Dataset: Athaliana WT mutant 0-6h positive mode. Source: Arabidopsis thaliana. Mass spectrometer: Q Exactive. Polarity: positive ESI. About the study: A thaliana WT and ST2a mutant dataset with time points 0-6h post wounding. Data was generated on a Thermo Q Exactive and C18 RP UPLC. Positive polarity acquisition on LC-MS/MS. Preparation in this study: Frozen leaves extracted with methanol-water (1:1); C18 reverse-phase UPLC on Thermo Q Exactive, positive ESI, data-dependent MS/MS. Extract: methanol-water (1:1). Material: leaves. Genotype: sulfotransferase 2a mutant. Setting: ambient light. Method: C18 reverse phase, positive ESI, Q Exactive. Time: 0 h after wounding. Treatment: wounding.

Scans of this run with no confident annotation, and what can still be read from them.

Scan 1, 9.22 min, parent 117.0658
55.0549 7,
55.0622 6,
57.0555 6,
71.0691 7,
72.0450 37 "C3H6NO+ loss of CH3NO",
72.0813 8,
75.0559 100 "C2H7N2O+ loss of C2H2O",
97.0563 6,
100.1126 12,
115.0543 8
Assignment: Best ion formula, uncertain: C4H9N2O2+. Another ion of the same compound would help confirm this. Estimated probability 0.88.

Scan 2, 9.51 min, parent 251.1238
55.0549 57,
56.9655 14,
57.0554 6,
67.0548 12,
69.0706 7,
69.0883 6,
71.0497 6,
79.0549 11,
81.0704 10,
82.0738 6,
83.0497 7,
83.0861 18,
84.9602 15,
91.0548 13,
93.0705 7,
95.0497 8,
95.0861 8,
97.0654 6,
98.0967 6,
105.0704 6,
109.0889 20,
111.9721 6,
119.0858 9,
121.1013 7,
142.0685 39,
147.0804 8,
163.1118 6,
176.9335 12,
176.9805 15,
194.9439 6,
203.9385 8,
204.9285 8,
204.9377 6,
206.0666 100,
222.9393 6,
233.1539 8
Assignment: Losses from the precursor: C2H7N to 206.0666. Small ions: 121.1013 C9H13+, 97.0654 C6H9O+, 95.0861 C7H11+, 95.0497 C6H7O+, 93.0705 C7H9+, 91.0548 C7H7+, 83.0861 C6H11+, 83.0497 C5H7O+, 81.0704 C6H9+, 79.0549 C6H7+, 71.0497 C4H7O+, 69.0706 C5H9+, 67.0548 C5H7+, 55.0549 C4H7+. Candidate ion formulas, none certain: C10H23N2OS2+ (score 0.30, explains 68%).

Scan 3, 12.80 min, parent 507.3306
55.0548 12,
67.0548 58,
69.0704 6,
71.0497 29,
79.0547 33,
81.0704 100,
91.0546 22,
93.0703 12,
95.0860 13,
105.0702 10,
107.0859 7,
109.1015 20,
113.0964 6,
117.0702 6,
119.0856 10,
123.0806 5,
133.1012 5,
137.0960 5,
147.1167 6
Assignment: Candidate ion formulas, none certain: C29H47O7+ (score 0.84, explains 100%). Top candidate: [M+H]+ of C29H46O7. Under C29H47O7+: peaks explained: 147.1167 C11H15+, 137.0960 C9H13O+, 133.1012 C10H13+, 123.0806 C8H11O+, 119.0856 C9H11+, 117.0702 C9H9+, 113.0964 C7H13O+, 109.1015 C8H13+, 107.0859 C8H11+, 105.0702 C8H9+, 95.0860 C7H11+, 93.0703 C7H9+, 91.0546 C7H7+, 81.0704 C6H9+, 79.0547 C6H7+, 71.0497 C4H7O+, 69.0704 C5H9+, 67.0548 C5H7+, 55.0548 C4H7+.

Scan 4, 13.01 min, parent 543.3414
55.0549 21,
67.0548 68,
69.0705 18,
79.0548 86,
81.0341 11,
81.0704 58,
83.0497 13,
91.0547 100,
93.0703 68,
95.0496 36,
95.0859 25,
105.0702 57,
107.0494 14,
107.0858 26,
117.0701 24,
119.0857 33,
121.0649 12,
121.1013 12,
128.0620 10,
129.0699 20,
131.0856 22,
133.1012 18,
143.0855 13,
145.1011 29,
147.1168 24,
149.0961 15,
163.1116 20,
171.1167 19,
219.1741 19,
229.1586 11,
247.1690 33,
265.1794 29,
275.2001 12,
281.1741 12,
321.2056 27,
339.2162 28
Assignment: Small ions: 171.1167 C13H15+, 147.1168 C11H15+, 145.1011 C11H13+, 143.0855 C11H11+, 133.1012 C10H13+, 131.0856 C10H11+, 129.0699 C10H9+, 121.1013 C9H13+, 119.0857 C9H11+, 117.0701 C9H9+, 107.0858 C8H11+, 107.0494 C7H7O+, 105.0702 C8H9+, 95.0859 C7H11+, 95.0496 C6H7O+, 93.0703 C7H9+, 91.0547 C7H7+, 83.0497 C5H7O+, 81.0704 C6H9+, 81.0341 C5H5O+, 79.0548 C6H7+, 69.0705 C5H9+, 67.0548 C5H7+, 55.0549 C4H7+. Commonly read as 91.0547 (benzyl or tropylium), though other structures fit.

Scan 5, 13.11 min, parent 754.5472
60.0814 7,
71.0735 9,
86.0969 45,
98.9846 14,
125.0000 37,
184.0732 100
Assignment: Small ions: 86.0969 C5H12N+, 60.0814 C3H10N+.

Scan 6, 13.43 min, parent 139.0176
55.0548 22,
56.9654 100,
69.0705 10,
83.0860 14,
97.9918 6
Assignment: Small ions: 55.0548 C4H7+.

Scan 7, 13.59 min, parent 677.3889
53.0393 17 "C4H5+",
55.0186 18 "C3H3O+",
55.0549 36 "C4H7+",
67.0549 100 "C5H7+",
69.0341 20 "C4H5O+",
69.0705 30 "C5H9+",
79.0548 95 "C6H7+",
81.0340 47 "C5H5O+",
81.0704 98 "C6H9+",
83.0497 37 "C5H7O+",
91.0547 90 "C7H7+",
93.0703 66 "C7H9+",
95.0496 32 "C6H7O+",
95.0860 40 "C7H11+",
105.0702 48 "C8H9+",
107.0859 34 "C8H11+",
109.0652 18 "C7H9O+",
117.0701 31 "C9H9+",
119.0857 30 "C9H11+",
129.0701 18 "C10H9+",
131.0855 41 "C10H11+",
133.1011 25 "C10H13+",
135.0805 16 "C9H11O+",
145.1012 32 "C11H13+",
149.0962 34 "C10H13O+",
149.1324 18 "C11H17+",
159.1167 19 "C12H15+",
163.1118 36 "C11H15O+",
201.1639 20 "C15H21+",
219.1744 29 "C15H23O+",
229.1586 22 "C16H21O+",
247.1691 53 "C16H23O2+",
265.1796 44 "C16H25O3+",
275.2002 19 "C18H27O2+",
321.2054 41 "C19H29O4+",
339.2161 27 "C19H31O5+"
Assignment: Best ion formula, uncertain: C37H57O11+. Estimated probability 0.77.

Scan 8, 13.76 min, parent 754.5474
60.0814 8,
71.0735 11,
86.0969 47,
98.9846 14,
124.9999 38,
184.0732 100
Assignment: Small ions: 86.0969 C5H12N+, 60.0814 C3H10N+.

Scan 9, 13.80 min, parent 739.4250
53.0392 6 "C4H5+",
55.0549 27 "C4H7+",
65.0392 8 "C5H5+",
67.0549 100 "C5H7+",
68.0582 12,
69.0705 14 "C5H9+",
71.0498 8 "C4H7O+",
79.0548 68 "C6H7+",
80.0582 6,
81.0704 88 "C6H9+",
82.0738 10,
83.0497 5 "C5H7O+",
83.0860 12 "C6H11+",
91.0547 44 "C7H7+",
92.0580 6,
93.0703 45 "C7H9+",
94.0737 7,
95.0496 20 "C6H7O+",
95.0860 46 "C7H11+",
96.0893 7,
105.0702 21 "C8H9+",
107.0858 17 "C8H11+",
109.0651 14 "C7H9O+",
109.1015 15 "C8H13+",
117.0701 7 "C9H9+",
119.0857 16 "C9H11+",
121.1013 17 "C9H13+",
123.1170 7 "C9H15+",
131.0856 7 "C10H11+",
133.1011 9 "C10H13+",
135.1169 9 "C10H15+",
145.1010 6 "C11H13+",
147.1166 9 "C11H15+",
161.1326 6 "C12H17+",
247.1693 7 "C16H23O2+",
598.4910 39
Assignment: Best ion formula, uncertain: C39H63O13+. Another ion of the same compound would help confirm this. Estimated probability 0.54.

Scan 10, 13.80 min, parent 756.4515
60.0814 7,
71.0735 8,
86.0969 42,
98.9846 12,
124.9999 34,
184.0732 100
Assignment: Small ions: 86.0969 C5H12N+, 60.0814 C3H10N+. Candidate ion formulas, none certain: C37H67NNaO13+ (score 0.10, explains 100%).

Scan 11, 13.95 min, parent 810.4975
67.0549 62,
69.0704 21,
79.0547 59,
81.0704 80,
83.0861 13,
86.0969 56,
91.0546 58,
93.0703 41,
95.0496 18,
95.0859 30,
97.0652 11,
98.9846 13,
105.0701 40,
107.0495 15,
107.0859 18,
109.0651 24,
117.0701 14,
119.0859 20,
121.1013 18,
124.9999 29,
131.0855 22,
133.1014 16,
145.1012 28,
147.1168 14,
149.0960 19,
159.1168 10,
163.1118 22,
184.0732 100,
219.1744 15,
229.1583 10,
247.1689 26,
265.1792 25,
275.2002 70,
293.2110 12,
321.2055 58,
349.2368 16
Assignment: Small ions: 159.1168 C12H15+, 147.1168 C11H15+, 145.1012 C11H13+, 133.1014 C10H13+, 131.0855 C10H11+, 121.1013 C9H13+, 119.0859 C9H11+, 117.0701 C9H9+, 109.0651 C7H9O+, 107.0859 C8H11+, 107.0495 C7H7O+, 105.0701 C8H9+, 97.0652 C6H9O+, 95.0859 C7H11+, 95.0496 C6H7O+, 93.0703 C7H9+, 91.0546 C7H7+, 86.0969 C5H12N+, 83.0861 C6H11+, 81.0704 C6H9+, 79.0547 C6H7+, 69.0704 C5H9+, 67.0549 C5H7+. Commonly read as 91.0546 (benzyl or tropylium), though other structures fit.

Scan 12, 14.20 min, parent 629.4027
55.0185 16 "C3H3O+",
55.0549 31 "C4H7+",
67.0548 62 "C5H7+",
69.0341 13 "C4H5O+",
69.0705 33 "C5H9+",
79.0548 58 "C6H7+",
81.0704 46 "C6H9+",
91.0547 65 "C7H7+",
93.0703 46 "C7H9+",
95.0495 26 "C6H7O+",
95.0859 22 "C7H11+",
105.0702 47 "C8H9+",
107.0494 24 "C7H7O+",
107.0858 18 "C8H11+",
109.0649 12 "C7H9O+",
117.0701 22 "C9H9+",
119.0856 27 "C9H11+",
121.0650 11 "C8H9O+",
121.1012 20 "C9H13+",
129.0698 13 "C10H9+",
131.0855 23 "C10H11+",
133.1013 16 "C10H13+",
145.1011 20 "C11H13+",
149.0959 17 "C10H13O+",
159.1167 11 "C12H15+",
163.1116 16 "C11H15O+",
219.1744 13 "C15H23O+",
223.1325 14 "C13H19O3+",
247.1689 22 "C16H23O2+",
265.1795 22 "C16H25O3+",
273.1845 11 "C18H25O2+",
275.2001 11 "C18H27O2+",
291.1951 100 "C18H27O3+",
321.2056 26 "C19H29O4+",
339.2161 18 "C19H31O5+",
611.3935 38 "C37H55O7+ loss of H2O"
Assignment: Ion C37H57O8+, likely [M+H]+ of C37H56O8; structure open. Estimated probability 0.74.

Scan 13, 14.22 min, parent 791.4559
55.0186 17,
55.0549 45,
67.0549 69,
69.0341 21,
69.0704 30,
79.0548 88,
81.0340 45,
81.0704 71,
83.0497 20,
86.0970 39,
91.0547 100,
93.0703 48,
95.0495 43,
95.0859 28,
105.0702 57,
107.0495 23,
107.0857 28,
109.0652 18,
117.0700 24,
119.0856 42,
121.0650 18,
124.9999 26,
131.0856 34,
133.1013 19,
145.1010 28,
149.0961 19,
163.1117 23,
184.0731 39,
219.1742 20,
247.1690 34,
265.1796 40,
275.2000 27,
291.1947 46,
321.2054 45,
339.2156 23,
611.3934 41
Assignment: Losses from the precursor: C6H12O6 to 611.3934. Small ions: 145.1010 C11H13+, 133.1013 C10H13+, 131.0856 C10H11+, 119.0856 C9H11+, 117.0700 C9H9+, 109.0652 C7H9O+, 107.0857 C8H11+, 107.0495 C7H7O+, 105.0702 C8H9+, 95.0859 C7H11+, 95.0495 C6H7O+, 93.0703 C7H9+, 91.0547 C7H7+, 86.0970 C5H12N+, 83.0497 C5H7O+, 81.0704 C6H9+, 81.0340 C5H5O+, 79.0548 C6H7+, 69.0704 C5H9+, 69.0341 C4H5O+, 67.0549 C5H7+, 55.0549 C4H7+, 55.0186 C3H3O+. Commonly read as 91.0547 (benzyl or tropylium), though other structures fit.

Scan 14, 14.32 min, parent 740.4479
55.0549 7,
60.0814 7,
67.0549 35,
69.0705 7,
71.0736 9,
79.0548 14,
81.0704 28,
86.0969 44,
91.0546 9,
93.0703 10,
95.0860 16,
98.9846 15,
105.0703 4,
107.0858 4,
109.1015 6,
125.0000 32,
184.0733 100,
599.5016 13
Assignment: Candidate ion formulas, none certain: C39H67NO10P+ (score 0.69, explains 95%). Top candidate: [M+H]+ of C39H66NO10P. Under C39H67NO10P+: assigned ions: 184.0733 C5H15NO4P+, 125.0000 C2H6O4P+, 109.1015 C8H13+, 107.0858 C8H11+, 105.0703 C8H9+, 98.9846 H4O4P+, 95.0860 C7H11+, 93.0703 C7H9+, 91.0546 C7H7+, 86.0969 C5H12N+, 81.0704 C6H9+, 79.0548 C6H7+, 69.0705 C5H9+, 67.0549 C5H7+, 60.0814 C3H10N+, 55.0549 C4H7+.

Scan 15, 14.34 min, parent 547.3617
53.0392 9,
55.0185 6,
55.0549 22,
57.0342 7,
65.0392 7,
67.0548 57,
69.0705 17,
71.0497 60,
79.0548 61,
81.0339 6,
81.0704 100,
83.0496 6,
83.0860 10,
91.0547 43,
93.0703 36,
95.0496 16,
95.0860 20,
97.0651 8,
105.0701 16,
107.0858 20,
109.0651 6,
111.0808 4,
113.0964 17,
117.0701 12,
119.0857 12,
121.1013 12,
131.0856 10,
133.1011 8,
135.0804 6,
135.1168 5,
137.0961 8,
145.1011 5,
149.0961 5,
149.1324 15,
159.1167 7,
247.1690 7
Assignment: Candidate ion formulas, none certain: C32H51O7+ (score 0.86, explains 100%). Under C32H51O7+: fragments: 247.1690 C16H23O2+, 159.1167 C12H15+, 149.1324 C11H17+, 149.0961 C10H13O+, 145.1011 C11H13+, 137.0961 C9H13O+, 135.1168 C10H15+, 135.0804 C9H11O+, 133.1011 C10H13+, 131.0856 C10H11+, 121.1013 C9H13+, 119.0857 C9H11+, 117.0701 C9H9+, 113.0964 C7H13O+, 111.0808 C7H11O+, 109.0651 C7H9O+, 107.0858 C8H11+, 105.0701 C8H9+, 97.0651 C6H9O+, 95.0860 C7H11+, 95.0496 C6H7O+, 93.0703 C7H9+, 91.0547 C7H7+, 83.0860 C6H11+, 83.0496 C5H7O+, 81.0704 C6H9+, 81.0339 C5H5O+, 79.0548 C6H7+, 71.0497 C4H7O+, 69.0705 C5H9+, 67.0548 C5H7+, 65.0392 C5H5+, 57.0342 C3H5O+, 55.0549 C4H7+, 55.0185 C3H3O+, 53.0392 C4H5+.
